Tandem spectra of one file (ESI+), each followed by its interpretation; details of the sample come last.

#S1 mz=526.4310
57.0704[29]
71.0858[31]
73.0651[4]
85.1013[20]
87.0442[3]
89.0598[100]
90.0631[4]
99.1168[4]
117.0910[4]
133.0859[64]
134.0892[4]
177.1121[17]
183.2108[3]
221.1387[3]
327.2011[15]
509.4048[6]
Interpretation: Tentatively CCCCCCCCCCCCCOCCOCCOCCOCCOCCOCCOCCO or a related isomer (C27H56O8, [M+NH4]+). Likely class: Organooxygen compounds. Estimated probability 0.69. tR 286 s.
Peaks:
57.0704 C4H9+
71.0858 C5H11+
73.0651 C4H9O+
85.1013 C6H13+
327.2011 C14H31O8+
509.4048 C27H57O8+
Ranked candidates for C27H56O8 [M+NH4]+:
CCCCCCCCCCCCCOCCOCCOCCOCCOCCOCCOCCO, p=69%
CC(C)CCCCCCCCCCOCCOCCOCCOCCOCCOCCOCCO, p=4%
something else, p=27%

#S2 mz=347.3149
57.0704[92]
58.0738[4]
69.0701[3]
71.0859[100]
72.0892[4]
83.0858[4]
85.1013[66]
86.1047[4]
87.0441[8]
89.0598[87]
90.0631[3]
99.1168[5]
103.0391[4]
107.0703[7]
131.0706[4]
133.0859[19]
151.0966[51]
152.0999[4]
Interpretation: Likely 2-[2-(2-tetradecoxyethoxy)ethoxy]ethanol, CCCCCCCCCCCCCCOCCOCCOCCO or a close isomer (C20H42O4, [M+H]+). Likely class: Organooxygen compounds. Estimated probability 0.70. tR 290 s.
Peaks:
57.0704 C4H9+
71.0859 C5H11+
85.1013 C6H13+
87.0441 C4H7O2+
99.1168 C7H15+
103.0391 C4H7O3+
107.0703 C4H11O3+
151.0966 C6H15O4+
Ranked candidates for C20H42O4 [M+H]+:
2-[2-(2-tetradecoxyethoxy)ethoxy]ethanol, CCCCCCCCCCCCCCOCCOCCOCCO, p=70%
something else, p=30%

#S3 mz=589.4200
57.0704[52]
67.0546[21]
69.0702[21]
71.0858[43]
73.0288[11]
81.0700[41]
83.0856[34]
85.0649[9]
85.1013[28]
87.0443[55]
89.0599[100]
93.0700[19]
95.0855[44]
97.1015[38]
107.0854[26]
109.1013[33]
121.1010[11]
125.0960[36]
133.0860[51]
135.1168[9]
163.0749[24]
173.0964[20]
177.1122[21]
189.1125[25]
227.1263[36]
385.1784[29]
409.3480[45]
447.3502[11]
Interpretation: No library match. Formula candidates: C32H62O7P+ (96% of fragment height). Small ions: 135.1168 C10H15+, 121.1010 C9H13+, 109.1013 C8H13+, 107.0854 C8H11+, 97.1015 C7H13+, 95.0855 C7H11+, 93.0700 C7H9+, 89.0599 C4H9O2+, 87.0443 C4H7O2+, 85.1013 C6H13+, 83.0856 C6H11+, 81.0700 C6H9+, 73.0288 C3H5O2+, 71.0858 C5H11+, 69.0702 C5H9+, 67.0546 C5H7+, 57.0704 C4H9+. tR 290 s.

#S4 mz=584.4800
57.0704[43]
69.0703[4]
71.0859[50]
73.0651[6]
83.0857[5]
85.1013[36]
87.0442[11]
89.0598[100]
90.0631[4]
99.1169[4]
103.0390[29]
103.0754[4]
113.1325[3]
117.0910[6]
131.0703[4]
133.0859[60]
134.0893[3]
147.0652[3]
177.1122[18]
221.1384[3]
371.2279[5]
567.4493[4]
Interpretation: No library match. Formula: undetermined. Small ions: 103.0390 C4H7O3+, 89.0598 C4H9O2+, 87.0442 C4H7O2+, 85.1013 C6H13+, 71.0859 C5H11+, 57.0704 C4H9+. tR 285 s.

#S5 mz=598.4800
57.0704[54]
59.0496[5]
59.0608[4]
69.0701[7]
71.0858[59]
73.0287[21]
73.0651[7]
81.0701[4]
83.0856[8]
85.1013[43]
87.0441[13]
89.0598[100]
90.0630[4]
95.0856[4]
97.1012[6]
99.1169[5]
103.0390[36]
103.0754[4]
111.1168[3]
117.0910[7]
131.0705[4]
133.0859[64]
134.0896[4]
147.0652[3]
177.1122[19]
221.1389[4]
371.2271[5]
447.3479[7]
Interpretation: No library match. Formula: undetermined. Small ions: 103.0390 C4H7O3+, 99.1169 C7H15+, 97.1012 C7H13+, 89.0598 C4H9O2+, 87.0441 C4H7O2+, 85.1013 C6H13+, 83.0856 C6H11+, 73.0287 C3H5O2+, 71.0858 C5H11+, 69.0701 C5H9+, 57.0704 C4H9+. tR 293 s.

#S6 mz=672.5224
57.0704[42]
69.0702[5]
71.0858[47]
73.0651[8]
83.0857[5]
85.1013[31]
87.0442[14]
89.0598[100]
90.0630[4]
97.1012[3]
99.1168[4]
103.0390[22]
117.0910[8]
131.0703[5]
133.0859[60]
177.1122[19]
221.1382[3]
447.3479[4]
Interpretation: Likely formula C34H70O11 ([M+NH4]+, ion C34H74NO11+). Likely class: Organooxygen compounds. This scan alone may not settle the call. Estimated probability 0.88. tR 284 s.
Peaks:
57.0704 C4H9+
69.0702 C5H9+
71.0858 C5H11+
73.0651 C4H9O+
83.0857 C6H11+
85.1013 C6H13+
87.0442 C4H7O2+
89.0598 C4H9O2+
99.1168 C7H15+
103.0390 C4H7O3+
117.0910 C6H13O2+
131.0703 C6H11O3+
133.0859 C6H13O3+
177.1122 C8H17O4+
Ranked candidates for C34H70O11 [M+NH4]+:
CCCCOC(C)COC(C)COC(C)COC(C)COC(C)COC(C)COC(C)COC(C)COC(C)COC(C)CO, p=16%
CCCCOCC(C)OCC(C)OCC(C)OCC(C)OCC(C)OCC(C)OCC(C)OCC(C)OCC(C)OCC(C)O (in silico), p=14%
something else, p=70%

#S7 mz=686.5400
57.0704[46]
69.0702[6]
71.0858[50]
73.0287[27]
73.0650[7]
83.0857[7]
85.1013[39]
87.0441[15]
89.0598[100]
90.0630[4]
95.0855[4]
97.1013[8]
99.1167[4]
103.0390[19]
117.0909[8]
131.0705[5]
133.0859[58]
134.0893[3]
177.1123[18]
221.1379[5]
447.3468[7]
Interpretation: Tentatively CCCCCCCCCCCCCCCOCCOCCOCCOCCOCCOCCOCCOCCOCCOCCO or a related isomer (C35H72O11, [M+NH4]+). Likely class: Organooxygen compounds. Estimated probability 0.53. tR 293 s.
Peaks:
57.0704 C4H9+
69.0702 C5H9+
71.0858 C5H11+
73.0287 C3H5O2+
73.0650 C4H9O+
83.0857 C6H11+
85.1013 C6H13+
87.0441 C4H7O2+
89.0598 C4H9O2+
97.1013 C7H13+
99.1167 C7H15+
103.0390 C4H7O3+
117.0909 C6H13O2+
131.0705 C6H11O3+
133.0859 C6H13O3+
177.1123 C8H17O4+
221.1379 C10H21O5+
Ranked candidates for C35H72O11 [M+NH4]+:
CCCCCCCCCCCCCCCOCCOCCOCCOCCOCCOCCOCCOCCOCCOCCO, p=40%
something else, p=60%

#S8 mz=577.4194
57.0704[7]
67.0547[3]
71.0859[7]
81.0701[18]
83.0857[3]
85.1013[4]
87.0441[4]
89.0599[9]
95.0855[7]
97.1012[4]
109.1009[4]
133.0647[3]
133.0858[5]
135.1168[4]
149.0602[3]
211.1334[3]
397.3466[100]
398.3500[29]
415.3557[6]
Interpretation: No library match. Formula candidates: C33H57N2O6+ (100% of fragment height). Small ions: 95.0855 C7H11+, 89.0599 C4H9O2+, 81.0701 C6H9+, 71.0859 C5H11+, 57.0704 C4H9+. tR 293 s.

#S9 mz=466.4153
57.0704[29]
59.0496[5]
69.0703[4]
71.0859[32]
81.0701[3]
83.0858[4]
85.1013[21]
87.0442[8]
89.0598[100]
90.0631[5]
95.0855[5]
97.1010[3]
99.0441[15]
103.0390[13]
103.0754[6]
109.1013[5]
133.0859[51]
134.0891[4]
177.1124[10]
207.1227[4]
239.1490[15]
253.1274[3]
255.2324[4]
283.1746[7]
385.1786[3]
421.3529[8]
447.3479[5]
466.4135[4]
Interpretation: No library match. Formula: undetermined. Small ions: 109.1013 C8H13+, 103.0390 C4H7O3+, 89.0598 C4H9O2+, 87.0442 C4H7O2+, 85.1013 C6H13+, 71.0859 C5H11+, 59.0496 C3H7O+, 57.0704 C4H9+. tR 291 s.

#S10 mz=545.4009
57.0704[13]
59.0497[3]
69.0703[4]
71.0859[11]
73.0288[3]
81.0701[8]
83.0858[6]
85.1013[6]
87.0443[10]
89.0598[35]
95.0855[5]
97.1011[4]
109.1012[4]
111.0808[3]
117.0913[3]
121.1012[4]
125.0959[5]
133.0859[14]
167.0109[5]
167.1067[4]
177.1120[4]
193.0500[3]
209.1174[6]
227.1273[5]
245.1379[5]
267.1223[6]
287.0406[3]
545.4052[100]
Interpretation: Best ion formula, uncertain: C28H58NaO8+. This ion alone may not settle the call. Estimated probability 0.51. tR 293 s.
Peaks:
57.0704 C4H9+
59.0497 C3H7O+
69.0703 C5H9+
71.0859 C5H11+
73.0288 C3H5O2+
81.0701 C6H9+
83.0858 C6H11+
85.1013 C6H13+
87.0443 C4H7O2+
95.0855 C7H11+
97.1011 C7H13+
109.1012 C8H13+
111.0808 C7H11O+
117.0913 C6H13O2+
121.1012 C9H13+
125.0959 C8H13O+
167.1067 C10H15O2+
209.1174 C12H17O3+
545.4052 precursor

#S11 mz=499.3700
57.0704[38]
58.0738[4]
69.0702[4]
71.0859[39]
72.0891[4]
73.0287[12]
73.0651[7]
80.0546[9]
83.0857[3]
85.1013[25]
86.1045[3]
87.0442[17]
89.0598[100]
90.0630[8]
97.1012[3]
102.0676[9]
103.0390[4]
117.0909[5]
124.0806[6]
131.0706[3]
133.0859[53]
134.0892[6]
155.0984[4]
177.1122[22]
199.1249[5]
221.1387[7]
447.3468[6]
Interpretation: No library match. Formula: undetermined. Small ions: 89.0598 C4H9O2+, 87.0442 C4H7O2+, 85.1013 C6H13+, 73.0287 C3H5O2+, 71.0859 C5H11+, 57.0704 C4H9+. tR 286 s.

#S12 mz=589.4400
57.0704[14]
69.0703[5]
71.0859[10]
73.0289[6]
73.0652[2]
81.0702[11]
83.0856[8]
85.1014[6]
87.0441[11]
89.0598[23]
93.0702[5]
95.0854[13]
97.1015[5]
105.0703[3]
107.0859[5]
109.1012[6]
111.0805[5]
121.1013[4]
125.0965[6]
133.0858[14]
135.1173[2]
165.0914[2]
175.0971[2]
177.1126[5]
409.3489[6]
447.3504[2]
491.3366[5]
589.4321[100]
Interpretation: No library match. Formula candidates: C31H61N2O8+ (100% of fragment height). Small ions: 135.1173 C10H15+, 121.1013 C9H13+, 109.1012 C8H13+, 107.0859 C8H11+, 105.0703 C8H9+, 97.1015 C7H13+, 95.0854 C7H11+, 93.0702 C7H9+, 89.0598 C4H9O2+, 87.0441 C4H7O2+, 85.1014 C6H13+, 83.0856 C6H11+, 81.0702 C6H9+, 73.0289 C3H5O2+, 71.0859 C5H11+, 69.0703 C5H9+, 57.0704 C4H9+. tR 294 s.

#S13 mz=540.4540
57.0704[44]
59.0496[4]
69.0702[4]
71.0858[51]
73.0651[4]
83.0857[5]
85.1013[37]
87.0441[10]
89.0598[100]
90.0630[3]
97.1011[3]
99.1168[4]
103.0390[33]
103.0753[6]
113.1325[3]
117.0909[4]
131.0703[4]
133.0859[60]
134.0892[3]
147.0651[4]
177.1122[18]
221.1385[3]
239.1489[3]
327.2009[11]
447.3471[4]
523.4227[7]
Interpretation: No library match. Formula: undetermined. Small ions: 103.0390 C4H7O3+, 89.0598 C4H9O2+, 87.0441 C4H7O2+, 85.1013 C6H13+, 71.0858 C5H11+, 57.0704 C4H9+. tR 286 s.

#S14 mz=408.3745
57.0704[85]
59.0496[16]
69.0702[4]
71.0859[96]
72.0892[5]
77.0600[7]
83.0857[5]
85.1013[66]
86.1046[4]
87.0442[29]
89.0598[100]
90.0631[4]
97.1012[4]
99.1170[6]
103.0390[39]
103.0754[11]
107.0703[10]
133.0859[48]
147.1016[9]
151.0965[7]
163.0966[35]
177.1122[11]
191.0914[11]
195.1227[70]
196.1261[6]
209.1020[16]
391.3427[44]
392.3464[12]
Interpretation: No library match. Formula: undetermined. Small ions: 107.0703 C4H11O3+, 103.0390 C4H7O3+, 99.1170 C7H15+, 89.0598 C4H9O2+, 87.0442 C4H7O2+, 85.1013 C6H13+, 83.0857 C6H11+, 77.0600 C3H9O2+, 71.0859 C5H11+, 59.0496 C3H7O+, 57.0704 C4H9+. tR 287 s.

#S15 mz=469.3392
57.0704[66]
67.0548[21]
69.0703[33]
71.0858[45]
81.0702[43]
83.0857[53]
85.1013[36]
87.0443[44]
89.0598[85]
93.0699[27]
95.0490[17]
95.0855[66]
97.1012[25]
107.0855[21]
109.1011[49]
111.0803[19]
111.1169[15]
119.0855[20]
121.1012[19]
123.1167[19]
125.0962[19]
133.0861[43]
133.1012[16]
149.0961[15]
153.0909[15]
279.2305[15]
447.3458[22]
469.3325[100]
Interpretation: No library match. Formula: undetermined. Small ions: 133.1012 C10H13+, 123.1167 C9H15+, 121.1012 C9H13+, 119.0855 C9H11+, 111.1169 C8H15+, 109.1011 C8H13+, 107.0855 C8H11+, 97.1012 C7H13+, 95.0855 C7H11+, 93.0699 C7H9+, 89.0598 C4H9O2+, 87.0443 C4H7O2+, 85.1013 C6H13+, 83.0857 C6H11+, 81.0702 C6H9+, 71.0858 C5H11+, 69.0703 C5H9+, 67.0548 C5H7+, 57.0704 C4H9+. tR 294 s.

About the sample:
Sample origin: Homo sapiens
Acquired on: Q Exactive
Material: oral cavity swab
Method: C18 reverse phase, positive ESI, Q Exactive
Extract: ethanol-water (9:1)
Time: day 3
